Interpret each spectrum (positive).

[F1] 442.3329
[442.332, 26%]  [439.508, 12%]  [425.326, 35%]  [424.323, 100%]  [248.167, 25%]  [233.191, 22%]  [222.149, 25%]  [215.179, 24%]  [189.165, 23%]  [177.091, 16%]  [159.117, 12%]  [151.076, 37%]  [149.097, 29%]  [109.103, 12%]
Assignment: Likely formula C28H43NO3 ([M+H]+, ion C28H44NO3+). Retention 572 s.
Assigned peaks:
- m/z 149.097 C10H13O+
- m/z 151.076 C9H11O2+
- m/z 159.117 C12H15+
- m/z 177.091 C11H13O2+
- m/z 189.165 C14H21+
- m/z 215.179 C16H23+
- m/z 222.149 C13H20NO2+
- m/z 233.191 C16H25O+
- m/z 424.323 C28H42NO2+ (loss of H2O)
- m/z 442.332 C28H44NO3+ (precursor)

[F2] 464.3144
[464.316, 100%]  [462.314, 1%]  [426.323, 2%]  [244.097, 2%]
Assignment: Ion formula C28H43NNaO3+; adduct and structure open. This ion alone may not settle the call. Retention 572 s.

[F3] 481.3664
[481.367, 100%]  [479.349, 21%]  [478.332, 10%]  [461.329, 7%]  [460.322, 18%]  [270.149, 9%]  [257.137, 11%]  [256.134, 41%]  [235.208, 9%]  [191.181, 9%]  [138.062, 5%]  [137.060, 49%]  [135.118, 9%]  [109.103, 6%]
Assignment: Small ions: 135.118 C10H15+. Retention 574 s.

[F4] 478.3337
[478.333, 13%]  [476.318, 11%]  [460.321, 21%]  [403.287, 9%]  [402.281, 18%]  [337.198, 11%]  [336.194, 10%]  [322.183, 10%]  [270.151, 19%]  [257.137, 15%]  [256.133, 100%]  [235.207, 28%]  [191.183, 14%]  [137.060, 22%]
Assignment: Unknown. Retention 575 s.

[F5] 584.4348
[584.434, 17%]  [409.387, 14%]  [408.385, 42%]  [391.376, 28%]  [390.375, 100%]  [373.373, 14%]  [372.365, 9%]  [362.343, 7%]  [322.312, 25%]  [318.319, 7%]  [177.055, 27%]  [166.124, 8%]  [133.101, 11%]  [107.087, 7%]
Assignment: Small ions: 133.101 C10H13+. Retention 576 s.

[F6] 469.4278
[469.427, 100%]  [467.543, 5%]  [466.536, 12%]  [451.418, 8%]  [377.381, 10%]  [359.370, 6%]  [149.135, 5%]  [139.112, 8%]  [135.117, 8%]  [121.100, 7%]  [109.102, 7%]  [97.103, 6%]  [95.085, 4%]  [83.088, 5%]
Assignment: Mass differences fit H2O to 451.418. Small ions: 135.117 C10H15+, 95.085 C7H11+. Retention 576 s.

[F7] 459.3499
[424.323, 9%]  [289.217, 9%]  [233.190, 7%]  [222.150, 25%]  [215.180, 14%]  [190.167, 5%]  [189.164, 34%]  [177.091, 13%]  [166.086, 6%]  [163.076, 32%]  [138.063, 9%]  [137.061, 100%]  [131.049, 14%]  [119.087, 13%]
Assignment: Small ions: 119.087 C9H11+. Ranked ion formulas (unconfirmed): C29H47O4+ (score 0.15, explains 66%). Retention 579 s.

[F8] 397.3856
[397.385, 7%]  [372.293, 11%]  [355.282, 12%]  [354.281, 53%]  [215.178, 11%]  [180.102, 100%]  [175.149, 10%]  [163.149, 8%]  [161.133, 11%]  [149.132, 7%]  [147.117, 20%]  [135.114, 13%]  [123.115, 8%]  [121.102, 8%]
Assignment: Small ions: 161.133 C12H17+, 147.117 C11H15+, 121.102 C9H13+. Retention 582 s.

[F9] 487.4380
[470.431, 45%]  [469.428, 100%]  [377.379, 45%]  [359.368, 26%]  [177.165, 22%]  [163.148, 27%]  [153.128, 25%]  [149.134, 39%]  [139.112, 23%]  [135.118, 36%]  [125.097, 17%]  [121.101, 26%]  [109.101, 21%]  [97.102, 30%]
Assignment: Probably MG 26:0;O, C29H58O5, as [M+H]+. Retention 584 s.
Assigned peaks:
- m/z 109.101 C8H13+
- m/z 121.101 C9H13+
- m/z 125.097 C8H13O+
- m/z 135.118 C10H15+
- m/z 139.112 C9H15O+
- m/z 149.134 C11H17+
- m/z 153.128 C10H17O+
- m/z 163.148 C12H19+
- m/z 177.165 C13H21+
- m/z 359.368 C26H47+
- m/z 377.379 C26H49O+
- m/z 469.428 C29H57O4+ (loss of H2O)

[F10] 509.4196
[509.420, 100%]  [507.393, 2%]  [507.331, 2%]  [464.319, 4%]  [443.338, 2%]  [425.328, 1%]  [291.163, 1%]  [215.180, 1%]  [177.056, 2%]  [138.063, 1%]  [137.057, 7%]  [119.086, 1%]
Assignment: Ion formula C29H58NaO5+; adduct and structure open. This ion alone may not settle the call. Retention 584 s.

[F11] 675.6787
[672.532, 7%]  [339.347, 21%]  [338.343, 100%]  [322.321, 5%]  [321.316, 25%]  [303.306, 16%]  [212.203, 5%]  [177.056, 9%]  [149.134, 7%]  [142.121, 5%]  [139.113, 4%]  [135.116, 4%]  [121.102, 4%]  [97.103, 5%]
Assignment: A weak lead: FA 22:1 amide, C22H43NO, [2M+H]+. This ion alone may not settle the call. Retention 587 s.
Assigned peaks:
- m/z 121.102 C9H13+
- m/z 135.116 C10H15+
- m/z 139.113 C9H15O+
- m/z 303.306 C22H39+
- m/z 321.316 C22H41O+
- m/z 338.343 C22H44NO+

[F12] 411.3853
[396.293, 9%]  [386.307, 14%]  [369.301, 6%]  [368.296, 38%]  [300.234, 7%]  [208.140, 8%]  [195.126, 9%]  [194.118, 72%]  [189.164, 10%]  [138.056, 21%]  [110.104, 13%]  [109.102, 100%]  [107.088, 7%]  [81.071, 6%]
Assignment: Small ions: 138.056 C7H8NO2+, 109.102 C8H13+. Retention 588 s.

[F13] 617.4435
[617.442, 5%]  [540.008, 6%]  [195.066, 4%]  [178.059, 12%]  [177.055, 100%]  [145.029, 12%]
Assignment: [M+H]+ of C37H60O7; a weak lead is COc1cc(C=CC(=O)OCC2COC(=O)CCCCCCCCCCCCCCCCCCCCCCCO2)ccc1O or something close to it. Retention 590 s.
Assigned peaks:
- m/z 145.029 C9H5O2+
- m/z 177.055 C10H9O3+
- m/z 195.066 C10H11O4+
- m/z 617.442 C37H61O7+ (precursor)
Chance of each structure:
- COc1cc(C=CC(=O)OCC2COC(=O)CCCCCCCCCCCCCCCCCCCCCCCO2)ccc1O as [M+H]+ 32%
- COc1cc(C=CC(=O)OCCCCCCCCCCCCCCCCCCCCCCCC(=O)OCC(O)CO)ccc1O as [M+H-H2O]+ 9%
- something else 59%

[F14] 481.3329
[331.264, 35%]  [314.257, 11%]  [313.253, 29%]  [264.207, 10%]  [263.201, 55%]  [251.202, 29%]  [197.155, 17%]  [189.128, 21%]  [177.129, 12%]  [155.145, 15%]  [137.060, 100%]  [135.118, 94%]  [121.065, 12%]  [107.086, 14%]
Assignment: Ranked ion formulas (unconfirmed): C31H45O4+ (score 0.79, explains 74%). Top candidate: [M+H]+ of C31H44O4. If C31H45O4+: fragment formulas: 331.264 C22H35O2+, 313.253 C22H33O+, 263.201 C17H27O2+, 251.202 C16H27O2+, 189.128 C13H17O+, 177.129 C12H17O+, 135.118 C10H15+, 121.065 C8H9O+, 107.086 C8H11+. Retention 590 s.

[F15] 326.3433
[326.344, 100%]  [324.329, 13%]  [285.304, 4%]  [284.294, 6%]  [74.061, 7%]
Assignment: Likely formula C21H43NO ([M+H]+, ion C21H44NO+). A better scan would help confirm this. Retention 591 s.
Assigned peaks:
- m/z 74.061 C3H8NO+
- m/z 284.294 C18H38NO+ (loss of C3H6)
- m/z 326.344 C21H44NO+ (precursor)
Chance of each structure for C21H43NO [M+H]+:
- N-propan-2-yloctadecanamide, CCCCCCCCCCCCCCCCCC(=O)NC(C)C 24%
- something else 76%

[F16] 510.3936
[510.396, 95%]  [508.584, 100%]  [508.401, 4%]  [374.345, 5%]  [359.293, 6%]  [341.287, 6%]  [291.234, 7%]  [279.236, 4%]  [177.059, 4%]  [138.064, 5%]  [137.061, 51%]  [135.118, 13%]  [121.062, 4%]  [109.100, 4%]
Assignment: Small ions: 135.118 C10H15+. Retention 594 s.

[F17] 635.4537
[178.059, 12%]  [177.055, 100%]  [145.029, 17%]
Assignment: [M+H]+ of C37H62O8; a weak lead is COc1cc(C=CC(=O)OCCCCCCCCCCCCCCCCCCCCCCCC(=O)OCC(O)CO)ccc1O or something close to it. Likely class: Cinnamic acids and derivatives. Retention 594 s.
Assigned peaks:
- m/z 145.029 C9H5O2+
- m/z 177.055 C10H9O3+
Chance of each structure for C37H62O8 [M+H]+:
- COc1cc(C=CC(=O)OCCCCCCCCCCCCCCCCCCCCCCCC(=O)OCC(O)CO)ccc1O 24%
- COc1cc(C=CC(=O)OCC(O)COC(=O)CCCCCCCCCCCCCCCCCCCCCCCO)ccc1O (in silico) 3%
- something else 73%

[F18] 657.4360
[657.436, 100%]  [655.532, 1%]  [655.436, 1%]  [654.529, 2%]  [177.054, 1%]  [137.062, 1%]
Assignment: Ion formula C37H62NaO8+; adduct and structure open. This ion alone may not settle the call. Retention 595 s.

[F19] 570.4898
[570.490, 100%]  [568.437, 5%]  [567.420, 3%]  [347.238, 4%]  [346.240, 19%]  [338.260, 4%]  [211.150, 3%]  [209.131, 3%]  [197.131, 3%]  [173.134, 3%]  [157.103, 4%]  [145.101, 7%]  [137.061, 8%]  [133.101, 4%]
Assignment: Ion formula probably C37H64NO3+. Retention 597 s.
Assigned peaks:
- m/z 133.101 C10H13+
- m/z 145.101 C11H13+
- m/z 157.103 C12H13+
- m/z 173.134 C13H17+
- m/z 211.150 C16H19+
- m/z 346.240 C21H32NO3+
- m/z 570.490 C37H64NO3+ (precursor)

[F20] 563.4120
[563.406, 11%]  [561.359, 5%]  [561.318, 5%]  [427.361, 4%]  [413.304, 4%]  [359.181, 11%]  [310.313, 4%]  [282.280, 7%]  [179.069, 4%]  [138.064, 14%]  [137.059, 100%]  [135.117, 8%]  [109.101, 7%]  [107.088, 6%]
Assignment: Small ions: 135.117 C10H15+, 109.101 C8H13+. Retention 600 s.

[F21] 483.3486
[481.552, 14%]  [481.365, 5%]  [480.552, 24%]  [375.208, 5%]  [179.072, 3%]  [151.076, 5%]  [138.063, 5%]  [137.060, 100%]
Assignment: Ranked ion formulas (unconfirmed): C31H47O4+ (score 0.18, explains 34%). Retention 601 s.

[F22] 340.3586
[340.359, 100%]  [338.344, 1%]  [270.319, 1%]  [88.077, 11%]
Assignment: Likely formula C22H45NO ([M+H]+, ion C22H46NO+). A better scan would help confirm this. Retention 601 s.
Assigned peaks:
- m/z 88.077 C4H10NO+
- m/z 340.359 C22H46NO+ (precursor)
Chance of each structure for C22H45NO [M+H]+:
- N-octadecylbutanamide, CCCCCCCCCCCCCCCCCCNC(=O)CCC 5%
- 2-methyl-N-octadecylpropanamide, CCCCCCCCCCCCCCCCCCNC(=O)C(C)C 3%
- 4-octadecylmorpholine, CCCCCCCCCCCCCCCCCCN1CCOCC1 3%
- something else 89%

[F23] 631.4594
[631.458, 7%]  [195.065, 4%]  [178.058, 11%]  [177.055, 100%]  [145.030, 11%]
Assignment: Ion formula probably C38H63O7+. Retention 603 s.
Assigned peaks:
- m/z 177.055 C10H9O3+
- m/z 631.458 C38H63O7+ (precursor)
Chance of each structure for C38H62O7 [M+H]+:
- COc1cc(C=CC(=O)OCC2COC(=O)CCCCCCCCCCCCCCCCCCCCCCCCO2)ccc1O 26%
- something else 74%

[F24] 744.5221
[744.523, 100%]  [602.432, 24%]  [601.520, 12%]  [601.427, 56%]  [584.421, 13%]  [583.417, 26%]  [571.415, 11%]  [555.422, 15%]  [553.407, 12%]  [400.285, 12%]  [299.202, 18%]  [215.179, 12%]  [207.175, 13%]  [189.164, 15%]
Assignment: No confident match or formula. Retention 605 s.

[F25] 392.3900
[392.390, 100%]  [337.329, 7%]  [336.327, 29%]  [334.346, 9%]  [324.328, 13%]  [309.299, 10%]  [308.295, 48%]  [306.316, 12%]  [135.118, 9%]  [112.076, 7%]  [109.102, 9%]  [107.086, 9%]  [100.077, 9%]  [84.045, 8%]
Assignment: Mass differences fit C4H8 to 336.327, C5H8 to 324.328. Ranked ion formulas (unconfirmed): C26H50NO+ (score 0.87, explains 71%). Top candidate: [M+H]+ of C26H49NO. If C26H50NO+: assigned ions: 336.327 C22H42NO+, 324.328 C21H42NO+, 308.295 C20H38NO+, 306.316 C21H40N+, 135.118 C10H15+, 112.076 C6H10NO+, 109.102 C8H13+, 107.086 C8H11+, 84.045 C4H6NO+. Retention 606 s.

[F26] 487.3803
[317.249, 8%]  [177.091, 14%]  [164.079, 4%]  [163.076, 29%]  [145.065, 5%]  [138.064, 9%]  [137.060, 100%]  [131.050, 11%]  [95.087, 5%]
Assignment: Ion formula probably C31H51O4+. Retention 608 s.
Assigned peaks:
- m/z 95.087 C7H11+
- m/z 131.050 C9H7O+
- m/z 145.065 C10H9O+
- m/z 163.076 C10H11O2+
- m/z 177.091 C11H13O2+
- m/z 317.249 C21H33O2+

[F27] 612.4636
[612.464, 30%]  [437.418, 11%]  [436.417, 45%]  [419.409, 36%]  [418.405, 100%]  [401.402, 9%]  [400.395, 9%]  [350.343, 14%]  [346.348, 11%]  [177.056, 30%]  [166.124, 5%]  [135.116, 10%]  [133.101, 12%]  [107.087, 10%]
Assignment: Ion formula probably C38H62NO5+. Retention 608 s.
Assigned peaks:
- m/z 135.116 C10H15+
- m/z 177.056 C10H9O3+
- m/z 346.348 C24H44N+
- m/z 350.343 C23H44NO+
- m/z 400.395 C28H50N+
- m/z 418.405 C28H52NO+
- m/z 436.417 C28H54NO2+
- m/z 612.464 C38H62NO5+ (precursor)

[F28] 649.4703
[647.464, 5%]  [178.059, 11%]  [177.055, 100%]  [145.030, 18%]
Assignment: Likely formula C38H64O8 ([M+H]+, ion C38H65O8+). Likely class: Cinnamic acids and derivatives. Retention 609 s.
Assigned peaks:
- m/z 145.030 C9H5O2+
- m/z 177.055 C10H9O3+
Chance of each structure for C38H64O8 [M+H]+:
- COc1ccc(C=CC(=O)OCCCCCCCCCCCCCCCCCCCCCCCCC(=O)OCC(O)CO)cc1O 9%
- COc1cc(C=CC(=O)OCCCCCCCCCCCCCCCCCCCCCCCCC(=O)OCC(O)CO)ccc1O (in silico) 5%
- CCCCCCCC(O)CCCCCCCCCCCCCCCCC(=O)OCC(O)COC(=O)C=Cc1ccc(O)c(OC)c1 (in silico) 3%
- COc1cc(C=CC(=O)OCC(O)COC(=O)CCCCCCCCCCCCCCCCCCCCCCCCO)ccc1O (in silico) 3%
- something else 80%

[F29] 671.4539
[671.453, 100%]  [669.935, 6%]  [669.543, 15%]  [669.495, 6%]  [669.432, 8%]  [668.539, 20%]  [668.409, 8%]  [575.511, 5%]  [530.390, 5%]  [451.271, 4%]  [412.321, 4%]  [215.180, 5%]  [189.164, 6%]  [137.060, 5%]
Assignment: Ion formula probably C38H64NaO8+. This ion alone may not settle the call. Retention 610 s.

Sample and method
Source given for the study: food metagenome
Mass spectrometer: maXis
Study design: Untargeted metabolomics survey of many fruits, vegetables and herbs as part of the Global FoodOmics project. Each food item is extracted with ethanol and profiled by LC-MS/MS, with solvent blanks between samples.
Preparation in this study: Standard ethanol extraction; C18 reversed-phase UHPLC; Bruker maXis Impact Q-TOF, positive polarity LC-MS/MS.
Material: raw ginger
Extract: ethanol
Method: C18 RP-UHPLC, positive mode LC-MS/MS, Bruker maXis Impact
Project: GFOP - Food - Plate2 fruit vegetable
